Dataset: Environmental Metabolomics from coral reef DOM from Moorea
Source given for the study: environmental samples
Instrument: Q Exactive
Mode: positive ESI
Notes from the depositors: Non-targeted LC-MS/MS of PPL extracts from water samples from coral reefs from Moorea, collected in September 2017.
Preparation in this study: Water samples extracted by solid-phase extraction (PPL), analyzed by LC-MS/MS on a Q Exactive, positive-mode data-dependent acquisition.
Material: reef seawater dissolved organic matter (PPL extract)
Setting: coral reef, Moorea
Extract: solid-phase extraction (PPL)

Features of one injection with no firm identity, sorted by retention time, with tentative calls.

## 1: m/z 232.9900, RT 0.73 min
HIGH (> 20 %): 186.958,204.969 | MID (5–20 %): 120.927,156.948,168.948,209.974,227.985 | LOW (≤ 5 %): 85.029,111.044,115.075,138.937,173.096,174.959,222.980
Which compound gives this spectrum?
Reads as inorganic or metal-containing ion. (p = 0.80)

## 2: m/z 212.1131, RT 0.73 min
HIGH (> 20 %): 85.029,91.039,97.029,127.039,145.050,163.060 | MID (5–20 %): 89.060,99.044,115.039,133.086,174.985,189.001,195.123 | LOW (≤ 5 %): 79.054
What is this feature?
Main product ions: 163.060 C6H11O5+, 145.050 C6H9O4+, 91.039 C3H7O3+, 85.029 C4H5O2+. [M+NH4]+ of C7H14O6; a weak lead is Methyl beta-galactoside, COC1OC(CO)C(O)C(O)C1O or something close to it. Likely class: Organooxygen compounds. (p = 0.50).
Structure candidates for C7H14O6 [M+NH4]+, most likely first: Methyl beta-galactoside, COC1OC(CO)C(O)C(O)C1O (0.50) | 1-(5-hydroxy-4-methoxy-1,3-dioxan-2-yl)ethane-1,2-diol, COC1OC(C(O)CO)OCC1O (0.11) | not listed (0.39)

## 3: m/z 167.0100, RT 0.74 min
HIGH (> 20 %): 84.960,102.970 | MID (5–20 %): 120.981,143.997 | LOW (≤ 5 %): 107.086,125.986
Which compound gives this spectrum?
Probably not a sample metabolite as such: calcium adduct ion, CaC3H8N2O2Na+. (p = 0.86)

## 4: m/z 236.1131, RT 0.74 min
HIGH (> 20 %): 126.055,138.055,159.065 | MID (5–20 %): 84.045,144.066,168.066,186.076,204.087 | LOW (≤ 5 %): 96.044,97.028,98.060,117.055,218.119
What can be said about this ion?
Main product ions: 159.065 C7H11O4+, 144.066 C6H10NO3+, 138.055 C7H8NO2+, 126.055 C6H8NO2+. Ion C9H18NO6+, likely [M+H]+ of C9H17NO6; structure open. (p = 0.89)

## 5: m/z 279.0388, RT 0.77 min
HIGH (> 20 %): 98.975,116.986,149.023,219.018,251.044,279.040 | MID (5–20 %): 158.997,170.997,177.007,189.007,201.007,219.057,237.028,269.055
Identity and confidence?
Probably not a sample metabolite as such: calcium adduct ion, CaC8H15O8+. (p = 0.87)

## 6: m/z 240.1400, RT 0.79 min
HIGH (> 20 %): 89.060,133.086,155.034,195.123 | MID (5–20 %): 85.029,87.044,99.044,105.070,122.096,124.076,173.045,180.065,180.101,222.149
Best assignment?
Small ions: 122.096 C8H12N+, 105.070 C8H9+.

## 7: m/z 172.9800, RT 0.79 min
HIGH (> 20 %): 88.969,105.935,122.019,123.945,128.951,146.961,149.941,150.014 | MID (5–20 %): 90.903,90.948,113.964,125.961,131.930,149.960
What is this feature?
Reads as inorganic or metal-containing ion. (p = 0.80)

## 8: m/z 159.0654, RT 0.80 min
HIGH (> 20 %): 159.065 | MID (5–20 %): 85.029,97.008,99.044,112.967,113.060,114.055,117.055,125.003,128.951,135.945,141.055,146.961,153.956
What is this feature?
Neutral losses: H2O to 141.055, C2H2O to 117.055, CH2O2 to 113.060, C2H4O2 to 99.044. Fragments: 117.055 C5H9O3+, 99.044 C5H7O2+. Ion C7H11O4+, likely [M+H]+ of C7H10O4; structure open.

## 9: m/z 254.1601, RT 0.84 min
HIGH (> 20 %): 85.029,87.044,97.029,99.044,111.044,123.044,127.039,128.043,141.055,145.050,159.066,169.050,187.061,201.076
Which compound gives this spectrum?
No confident match or formula.

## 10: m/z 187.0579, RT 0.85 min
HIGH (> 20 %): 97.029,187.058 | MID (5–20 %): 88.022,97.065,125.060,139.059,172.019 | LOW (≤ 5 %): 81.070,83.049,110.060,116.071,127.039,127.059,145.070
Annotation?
Fragments: 127.039 C6H7O3+, 97.029 C5H5O2+. Ion C6H12NaO5+, likely [M+Na]+ of C6H12O5; structure open.

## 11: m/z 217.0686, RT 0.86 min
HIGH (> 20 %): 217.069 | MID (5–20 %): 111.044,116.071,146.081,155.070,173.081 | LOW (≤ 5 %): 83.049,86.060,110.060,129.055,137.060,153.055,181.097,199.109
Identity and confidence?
Tentative composition C7H14NaO6+. This scan alone may not settle the call.

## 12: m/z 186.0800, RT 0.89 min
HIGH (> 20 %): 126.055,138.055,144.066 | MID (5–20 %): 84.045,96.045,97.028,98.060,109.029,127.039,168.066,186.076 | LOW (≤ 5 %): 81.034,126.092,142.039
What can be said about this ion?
No confident match or formula.

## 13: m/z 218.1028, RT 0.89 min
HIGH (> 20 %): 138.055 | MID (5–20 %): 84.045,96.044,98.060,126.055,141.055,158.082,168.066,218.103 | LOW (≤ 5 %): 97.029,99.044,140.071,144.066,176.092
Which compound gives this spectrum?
[M+H-H2O]+ of C9H17NO6; a weak lead is COC1C(CO)OC(O)C(NC(C)=O)C1O or something close to it. Likely class: Organooxygen compounds. (p = 0.50).
Structure candidates for C9H17NO6 [M+H-H2O]+, most likely first: COC1C(CO)OC(O)C(NC(C)=O)C1O (0.16) | COC1C(O)C(CO)OC(O)C1NC(C)=O (0.16) | COCC1OC(O)C(NC(C)=O)C(O)C1O (0.09) | Methyl 2-acetamido-2-deoxy-glucopyranoside, COC1OC(CO)C(O)C(O)C1NC(C)=O (0.07) | not listed (0.52)

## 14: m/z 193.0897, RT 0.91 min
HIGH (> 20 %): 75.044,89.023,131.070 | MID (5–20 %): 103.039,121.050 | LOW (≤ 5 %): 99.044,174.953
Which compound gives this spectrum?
Main product ions: 131.070 C6H11O3+, 89.023 C3H5O3+. Ion C8H17O3S+, likely [M]+ of C8H17O3S; structure open. (p = 0.74).
Structure candidates for C8H17O3S [M]+, most likely first: COC(=O)C(O)CCC[S+](C)C (in silico) (0.12) | COC(=O)C(CC[S+](C)C)OC (in silico) (0.03) | not listed (0.85)

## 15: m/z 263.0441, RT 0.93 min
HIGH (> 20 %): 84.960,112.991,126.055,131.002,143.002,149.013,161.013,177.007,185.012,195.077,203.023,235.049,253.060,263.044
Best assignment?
Reads as metal adduct ion. (p = 0.86)

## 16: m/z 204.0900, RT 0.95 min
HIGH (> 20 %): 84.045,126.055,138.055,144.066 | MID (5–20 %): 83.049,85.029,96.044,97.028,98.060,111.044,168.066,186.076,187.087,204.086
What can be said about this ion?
Small ions: 138.055 C7H8NO2+, 98.060 C5H8NO+, 84.045 C4H6NO+.

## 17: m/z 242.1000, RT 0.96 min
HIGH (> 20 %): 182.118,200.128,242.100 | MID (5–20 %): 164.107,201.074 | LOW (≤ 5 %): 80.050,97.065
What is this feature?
Tentative composition C9H17NNaO5+. This scan alone may not settle the call.

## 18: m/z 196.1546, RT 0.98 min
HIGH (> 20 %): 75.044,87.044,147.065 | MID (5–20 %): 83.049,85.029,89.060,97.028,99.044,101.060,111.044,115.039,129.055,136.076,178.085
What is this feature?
Peaks explained: 99.044 C5H7O2+, 87.044 C4H7O2+, 85.029 C4H5O2+, 75.044 C3H7O2+. Ion C8H22NO4+, likely [M+NH4]+ of C8H18O4; structure open. (p = 0.85)

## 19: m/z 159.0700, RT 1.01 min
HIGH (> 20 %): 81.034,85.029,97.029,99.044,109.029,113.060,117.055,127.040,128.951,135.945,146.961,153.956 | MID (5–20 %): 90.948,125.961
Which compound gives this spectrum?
Reads as inorganic or metal-containing ion. This scan alone may not settle the call. (p = 0.78)

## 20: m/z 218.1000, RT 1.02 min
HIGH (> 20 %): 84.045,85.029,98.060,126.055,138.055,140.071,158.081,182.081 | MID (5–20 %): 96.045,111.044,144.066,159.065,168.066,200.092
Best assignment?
Fragment formulas: 126.055 C6H8NO2+, 85.029 C4H5O2+. Ion C9H16NO5+, likely [M+H]+ of C9H15NO5; structure open. (p = 0.77)

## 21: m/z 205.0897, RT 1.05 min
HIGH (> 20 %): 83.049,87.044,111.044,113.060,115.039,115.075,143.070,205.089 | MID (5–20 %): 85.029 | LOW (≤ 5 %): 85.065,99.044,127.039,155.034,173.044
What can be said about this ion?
Fragment formulas: 143.070 C7H11O3+, 115.039 C5H7O3+, 111.044 C6H7O2+, 83.049 C5H7O+. Tentative composition C9H17O3S+. (p = 0.60).
Structure candidates for C9H17O3S [M]+, most likely first: COC(=O)CCC(=O)CC[S+](C)C (in silico) (0.14) | not listed (0.86)

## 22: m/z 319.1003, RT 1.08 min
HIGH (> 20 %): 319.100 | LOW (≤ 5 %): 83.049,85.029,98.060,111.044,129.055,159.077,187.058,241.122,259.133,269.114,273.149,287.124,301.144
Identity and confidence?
Neutral losses: C5H8O4 to 187.058. Tentative composition C11H20NaO9+. This scan alone may not settle the call.

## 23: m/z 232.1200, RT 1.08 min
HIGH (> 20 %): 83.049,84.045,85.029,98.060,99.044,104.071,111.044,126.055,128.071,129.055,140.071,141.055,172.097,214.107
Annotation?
Small ions: 140.071 C7H10NO2+, 111.044 C6H7O2+, 85.029 C4H5O2+.

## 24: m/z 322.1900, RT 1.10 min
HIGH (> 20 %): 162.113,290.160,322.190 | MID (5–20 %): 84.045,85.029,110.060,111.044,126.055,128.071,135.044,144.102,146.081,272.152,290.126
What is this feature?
Small ions: 162.113 C7H16NO3+, 144.102 C7H14NO2+, 85.029 C4H5O2+.

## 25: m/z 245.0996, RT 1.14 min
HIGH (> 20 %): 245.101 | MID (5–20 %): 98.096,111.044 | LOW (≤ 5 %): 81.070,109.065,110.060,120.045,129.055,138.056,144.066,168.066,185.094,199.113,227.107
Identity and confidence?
Small ions: 110.060 C6H8NO+, 98.096 C6H12N+, 81.070 C6H9+.

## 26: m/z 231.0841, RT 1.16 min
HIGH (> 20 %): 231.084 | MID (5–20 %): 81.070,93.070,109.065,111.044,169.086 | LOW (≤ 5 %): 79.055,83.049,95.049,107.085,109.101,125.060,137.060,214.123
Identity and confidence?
Small ions: 107.085 C8H11+, 93.070 C7H9+, 81.070 C6H9+.

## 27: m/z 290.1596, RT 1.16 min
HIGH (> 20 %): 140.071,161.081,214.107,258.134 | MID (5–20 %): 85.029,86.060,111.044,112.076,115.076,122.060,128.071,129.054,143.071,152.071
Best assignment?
Neutral losses: CH4O to 258.134. Ion C13H24NO6+, likely [M+H]+ of C13H23NO6; structure open. (p = 0.86)

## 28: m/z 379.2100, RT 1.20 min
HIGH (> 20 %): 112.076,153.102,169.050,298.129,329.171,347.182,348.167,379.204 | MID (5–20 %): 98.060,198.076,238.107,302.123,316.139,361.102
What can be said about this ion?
Neutral losses: CH5N to 348.167. Small ions: 169.050 C8H9O4+, 153.102 C8H13N2O+, 112.076 C6H10NO+.

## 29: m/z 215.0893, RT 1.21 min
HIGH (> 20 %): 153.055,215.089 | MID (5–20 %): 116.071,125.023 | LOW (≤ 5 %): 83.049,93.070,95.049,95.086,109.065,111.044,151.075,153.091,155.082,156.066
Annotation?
Main product ions: 111.044 C6H7O2+, 109.065 C7H9O+, 95.086 C7H11+, 95.049 C6H7O+. Tentative composition C8H16NaO5+.
